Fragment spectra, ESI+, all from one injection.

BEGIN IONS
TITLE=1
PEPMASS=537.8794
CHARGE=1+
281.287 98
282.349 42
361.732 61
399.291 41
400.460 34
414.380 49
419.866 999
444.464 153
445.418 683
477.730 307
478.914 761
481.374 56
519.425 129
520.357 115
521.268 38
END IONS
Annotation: Reads as inorganic or metal-containing ion. A better scan would help confirm this. Confidence 0.78. tR 1586 s.

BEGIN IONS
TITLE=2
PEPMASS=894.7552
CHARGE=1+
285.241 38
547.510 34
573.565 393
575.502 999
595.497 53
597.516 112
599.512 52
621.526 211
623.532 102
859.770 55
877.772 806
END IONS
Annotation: C57H100NO6+; most likely C57H96O6 as [M+NH4]+. No structure assigned. tR 1606 s.

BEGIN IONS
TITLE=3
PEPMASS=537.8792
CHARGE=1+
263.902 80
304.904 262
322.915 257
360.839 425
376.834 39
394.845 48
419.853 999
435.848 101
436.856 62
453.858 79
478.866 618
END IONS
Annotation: Reads as inorganic or metal-containing ion. Confidence 0.80. tR 1602 s.

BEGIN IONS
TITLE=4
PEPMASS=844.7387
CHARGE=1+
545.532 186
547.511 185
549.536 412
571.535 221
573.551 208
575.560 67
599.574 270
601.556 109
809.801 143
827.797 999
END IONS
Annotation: Ion formula probably C53H98NO6+. tR 1613 s.

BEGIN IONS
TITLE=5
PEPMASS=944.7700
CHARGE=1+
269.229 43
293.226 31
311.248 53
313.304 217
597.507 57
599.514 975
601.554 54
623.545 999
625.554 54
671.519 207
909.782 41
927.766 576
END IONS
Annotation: The ion is C61H102NO6+. Class: Glycerolipids. A better scan would help confirm this. Confidence 0.98. tR 1610 s.
Assigned peaks: 597.507: C36H69O6+; 601.554: C40H73O3+; 623.545: C45H69N+•; 625.554: C42H73O3+; 927.766: C61H101NO5+•

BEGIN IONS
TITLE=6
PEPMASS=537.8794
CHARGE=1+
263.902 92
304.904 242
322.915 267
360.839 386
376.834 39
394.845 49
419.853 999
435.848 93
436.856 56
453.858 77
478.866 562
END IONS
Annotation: Reads as inorganic or metal-containing ion. Confidence 0.80. tR 1586 s.

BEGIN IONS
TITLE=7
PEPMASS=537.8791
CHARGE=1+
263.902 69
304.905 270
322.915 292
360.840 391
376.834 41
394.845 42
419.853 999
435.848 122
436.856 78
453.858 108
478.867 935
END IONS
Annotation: Reads as inorganic or metal-containing ion. Confidence 0.80. tR 1592 s.

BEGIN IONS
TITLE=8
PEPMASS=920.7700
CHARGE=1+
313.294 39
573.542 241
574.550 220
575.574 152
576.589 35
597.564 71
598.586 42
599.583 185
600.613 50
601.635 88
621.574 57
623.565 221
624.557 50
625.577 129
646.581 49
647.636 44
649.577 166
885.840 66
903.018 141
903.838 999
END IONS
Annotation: Ion formula probably C59H102NO6+. tR 1600 s.

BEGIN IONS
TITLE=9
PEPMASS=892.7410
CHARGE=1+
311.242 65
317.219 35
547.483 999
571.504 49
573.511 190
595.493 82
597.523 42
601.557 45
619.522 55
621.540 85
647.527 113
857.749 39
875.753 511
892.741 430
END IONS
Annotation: Ion formula probably C57H98NO6+. Class: Glycerolipids. A better scan would help confirm this. Confidence 0.78. tR 1585 s.
Assigned peaks: 595.493: C36H67O6+; 597.523: C40H69O3+; 601.557: C40H73O3+; 892.741: C57H98NO6+ (precursor)

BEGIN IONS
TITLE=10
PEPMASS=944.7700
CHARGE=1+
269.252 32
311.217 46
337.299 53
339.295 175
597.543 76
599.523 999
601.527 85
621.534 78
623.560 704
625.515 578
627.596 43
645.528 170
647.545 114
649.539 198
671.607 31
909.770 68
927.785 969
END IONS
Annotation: C61H102NO6+; most likely C61H98O6 as [M+NH4]+. No structure assigned. tR 1599 s.

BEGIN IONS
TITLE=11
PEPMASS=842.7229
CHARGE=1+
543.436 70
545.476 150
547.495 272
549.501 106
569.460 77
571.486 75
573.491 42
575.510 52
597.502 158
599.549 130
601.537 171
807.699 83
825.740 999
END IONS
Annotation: Ion formula probably C53H96NO6+. Much of the strong signal is not assigned to this ion. tR 1588 s.

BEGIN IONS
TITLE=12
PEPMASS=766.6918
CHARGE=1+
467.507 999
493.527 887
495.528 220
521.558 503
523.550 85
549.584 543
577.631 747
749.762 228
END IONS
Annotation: The ion is C47H92NO6+. A better scan would help confirm this. tR 1597 s.

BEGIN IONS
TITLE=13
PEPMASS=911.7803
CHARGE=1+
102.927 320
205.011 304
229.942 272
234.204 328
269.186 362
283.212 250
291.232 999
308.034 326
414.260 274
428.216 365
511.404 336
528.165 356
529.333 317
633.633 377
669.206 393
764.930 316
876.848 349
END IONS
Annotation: Ion formula probably C57H103N2O6+. Another ion of the same compound would help confirm this. tR 1617 s.

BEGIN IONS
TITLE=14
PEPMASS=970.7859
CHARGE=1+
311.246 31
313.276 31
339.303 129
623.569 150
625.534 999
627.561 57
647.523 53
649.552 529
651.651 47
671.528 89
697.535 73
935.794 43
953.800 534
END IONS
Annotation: Ion formula probably C63H104NO6+. tR 1609 s.

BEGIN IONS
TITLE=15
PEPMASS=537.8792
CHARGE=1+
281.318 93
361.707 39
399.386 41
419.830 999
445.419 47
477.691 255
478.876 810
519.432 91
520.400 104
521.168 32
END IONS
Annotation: Reads as inorganic or metal-containing ion. Confidence 0.65. tR 1602 s.

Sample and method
Source: Homo sapiens
MS platform: LTQ Velos ETD
Study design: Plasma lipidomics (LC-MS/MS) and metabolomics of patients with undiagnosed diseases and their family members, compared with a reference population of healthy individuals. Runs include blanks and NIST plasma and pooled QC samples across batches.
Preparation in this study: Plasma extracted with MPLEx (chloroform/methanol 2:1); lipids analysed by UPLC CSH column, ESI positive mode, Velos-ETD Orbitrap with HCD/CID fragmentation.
Method: LC-MS/MS lipidomics, positive mode
Clinical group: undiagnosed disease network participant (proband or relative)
Material: blood plasma
Study: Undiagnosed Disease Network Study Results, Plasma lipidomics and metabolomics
